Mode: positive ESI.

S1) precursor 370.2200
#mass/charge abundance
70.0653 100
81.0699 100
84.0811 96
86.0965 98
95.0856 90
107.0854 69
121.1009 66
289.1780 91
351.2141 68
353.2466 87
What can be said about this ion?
Fragments with one fitting formula: 107.0854 C8H11+, 95.0856 C7H11+, 86.0965 C5H12N+, 84.0811 C5H10N+, 81.0699 C6H9+, 70.0653 C4H8N+. Tentative formulas, best first: C19H32NO6+, score 0.11. RT 179 s.

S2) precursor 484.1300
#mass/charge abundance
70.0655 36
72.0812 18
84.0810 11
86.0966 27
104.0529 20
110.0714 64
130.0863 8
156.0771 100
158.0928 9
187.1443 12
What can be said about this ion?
Fragments with one fitting formula: 86.0966 C5H12N+, 84.0810 C5H10N+, 72.0812 C4H10N+, 70.0655 C4H8N+. RT 134 s.

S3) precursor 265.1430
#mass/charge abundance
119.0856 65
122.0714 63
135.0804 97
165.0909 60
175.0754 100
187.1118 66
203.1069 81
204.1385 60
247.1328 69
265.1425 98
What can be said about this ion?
Precursor loses H2O to 247.1328, C6H10O4 to 119.0856. Fragments with one fitting formula: 119.0856 C9H11+. RT 122 s.

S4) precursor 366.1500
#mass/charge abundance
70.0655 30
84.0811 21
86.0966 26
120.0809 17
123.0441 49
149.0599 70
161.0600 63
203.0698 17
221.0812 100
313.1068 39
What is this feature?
Probably not a sample metabolite as such: calcium adduct ion, CaC13H30N2O5S+. RT 135 s.

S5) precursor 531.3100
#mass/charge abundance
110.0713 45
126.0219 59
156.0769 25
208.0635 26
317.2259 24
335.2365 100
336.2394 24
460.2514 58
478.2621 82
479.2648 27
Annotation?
Tentatively 7-oxo-taurodeoxycholate, CC(CCC(=O)NCCS(=O)(=O)O)C1CCC2C3C(=O)CC4CC(O)CCC4(C)C3CC(O)C12C or a related isomer (C26H43NO7S, [M+NH4]+). Likely class: Steroids and steroid derivatives. RT 178 s.
Assigned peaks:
  478.2621 = C26H40NO5S+ (loss of 2 H2O + NH3)
  460.2514 = C26H38NO4S+ (loss of H9NO3)
  208.0635 = C7H14NO4S+
  126.0219 = C2H8NO3S+
Chance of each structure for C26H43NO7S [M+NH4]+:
  7-oxo-taurodeoxycholate, CC(CCC(=O)NCCS(=O)(=O)O)C1CCC2C3C(=O)CC4CC(O)CCC4(C)C3CC(O)C12C: 0.39
  none of these: 0.61

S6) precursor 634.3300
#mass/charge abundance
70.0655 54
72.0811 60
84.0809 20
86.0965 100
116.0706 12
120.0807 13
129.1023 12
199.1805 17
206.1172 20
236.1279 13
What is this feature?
Fragments with one fitting formula: 120.0807 C8H10N+, 116.0706 C5H10NO2+, 86.0965 C5H12N+, 84.0809 C5H10N+, 72.0811 C4H10N+, 70.0655 C4H8N+. RT 138 s.

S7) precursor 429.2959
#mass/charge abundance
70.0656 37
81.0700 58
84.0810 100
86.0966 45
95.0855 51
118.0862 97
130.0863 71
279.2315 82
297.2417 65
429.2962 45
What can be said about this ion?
Tentative formulas, best first: C22H41N2O6+, score 0.61. If right, neutral C22H40N2O6, [M+H]+. If C22H41N2O6+: main product ions: 297.2417 C18H33O3+, 279.2315 C18H31O2+, 130.0863 C6H12NO2+, 118.0862 C5H12NO2+, 95.0855 C7H11+, 86.0966 C5H12N+, 84.0810 C5H10N+, 81.0700 C6H9+, 70.0656 C4H8N+. RT 198 s.

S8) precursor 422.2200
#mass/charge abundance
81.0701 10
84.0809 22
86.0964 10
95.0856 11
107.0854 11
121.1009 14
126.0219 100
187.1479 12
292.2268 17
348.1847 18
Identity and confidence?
Ion formula probably C19H36NO7S+. RT 175 s.
Assigned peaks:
  348.1847 = C16H30NO5S+ (loss of C3H6O2)
  292.2268 = C18H30NO2+
  187.1479 = C14H19+
  126.0219 = C2H8NO3S+
  107.0854 = C8H11+
  95.0856 = C7H11+
  86.0964 = C5H12N+
  84.0809 = C5H10N+
  81.0701 = C6H9+

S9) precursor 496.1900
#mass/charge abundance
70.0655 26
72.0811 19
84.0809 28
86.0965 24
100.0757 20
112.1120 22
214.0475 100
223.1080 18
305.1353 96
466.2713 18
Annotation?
Fragments with one fitting formula: 112.1120 C7H14N+, 86.0965 C5H12N+, 84.0809 C5H10N+, 72.0811 C4H10N+, 70.0655 C4H8N+. RT 120 s.

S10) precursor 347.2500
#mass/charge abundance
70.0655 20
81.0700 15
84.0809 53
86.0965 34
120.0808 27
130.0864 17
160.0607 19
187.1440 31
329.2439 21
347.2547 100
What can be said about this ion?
Fragments with one fitting formula: 120.0808 C8H10N+, 86.0965 C5H12N+, 84.0809 C5H10N+, 81.0700 C6H9+, 70.0655 C4H8N+. RT 126 s.

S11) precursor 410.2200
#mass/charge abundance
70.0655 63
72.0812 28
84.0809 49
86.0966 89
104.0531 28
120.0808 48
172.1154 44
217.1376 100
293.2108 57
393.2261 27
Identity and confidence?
Fragments with one fitting formula: 120.0808 C8H10N+, 86.0966 C5H12N+, 84.0809 C5H10N+, 72.0812 C4H10N+, 70.0655 C4H8N+. RT 161 s.

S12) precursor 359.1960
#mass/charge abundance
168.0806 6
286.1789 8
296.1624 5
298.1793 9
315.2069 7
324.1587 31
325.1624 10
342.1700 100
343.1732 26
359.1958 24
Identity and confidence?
Likely formula C20H26N2O4 ([M+H]+, ion C20H27N2O4+). RT 178 s.
Assigned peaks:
  359.1958 = C20H27N2O4+ (precursor)
  342.1700 = C20H24NO4+ (loss of NH3)
  324.1587 = C20H22NO3+ (loss of H2O + NH3)
  315.2069 = C19H27N2O2+ (loss of CO2)
  298.1793 = C19H24NO2+ (loss of CH3NO2)
  286.1789 = C18H24NO2+ (loss of C2H3NO2)
  168.0806 = C12H10N+
Chance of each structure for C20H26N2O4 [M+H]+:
  O=C(O)CCCCCCCC1NC(C(=O)O)Cc2c1[nH]c1ccccc21 (in silico): 0.17
  none of these: 0.83

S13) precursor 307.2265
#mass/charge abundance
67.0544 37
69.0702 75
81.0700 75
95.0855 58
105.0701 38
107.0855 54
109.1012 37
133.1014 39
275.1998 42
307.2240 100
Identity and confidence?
Precursor loses CH4O to 275.1998. Fragments with one fitting formula: 133.1014 C10H13+, 109.1012 C8H13+, 107.0855 C8H11+, 105.0701 C8H9+, 95.0855 C7H11+, 81.0700 C6H9+, 69.0702 C5H9+, 67.0544 C5H7+. RT 204 s.

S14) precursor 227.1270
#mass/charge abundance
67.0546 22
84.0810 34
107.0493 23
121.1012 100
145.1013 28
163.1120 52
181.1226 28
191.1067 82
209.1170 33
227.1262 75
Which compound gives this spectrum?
Precursor loses H2O to 209.1170, 2 H2O to 191.1067, CH2O2 to 181.1226, CH2O2 + H2O to 163.1120. Fragments with one fitting formula: 84.0810 C5H10N+, 67.0546 C5H7+. RT 129 s.

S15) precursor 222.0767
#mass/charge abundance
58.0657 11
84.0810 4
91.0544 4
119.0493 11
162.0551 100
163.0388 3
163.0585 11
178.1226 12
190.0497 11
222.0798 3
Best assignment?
Ion formula probably C11H12NO4+. RT 138 s.
Assigned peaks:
  190.0497 = C10H8NO3+ (loss of CH4O)
  162.0551 = C9H8NO2+ (loss of C2H4O2)
  119.0493 = C8H7O+
  91.0544 = C7H7+
  58.0657 = C3H8N+
Chance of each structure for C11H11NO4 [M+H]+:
  Methyl 5-hydroxyoxindole-3-acetate, COC(=O)CC1C(=O)Nc2ccc(O)cc21: 0.11
  none of these: 0.89

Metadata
Species: Mus musculus
MS platform: Q Exactive
Preparation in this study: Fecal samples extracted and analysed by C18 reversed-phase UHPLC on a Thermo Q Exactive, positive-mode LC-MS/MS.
Latitude and longitude as deposited: 42.06 N, 87.67 W
Treatment: sleep disruption
Time: before sleep disruption
Method: C18 RP UHPLC, Q Exactive, positive mode
Strain: C57BL/6N
Medium: regular chow diet
Material: feces
Project: ONR MouseStudy
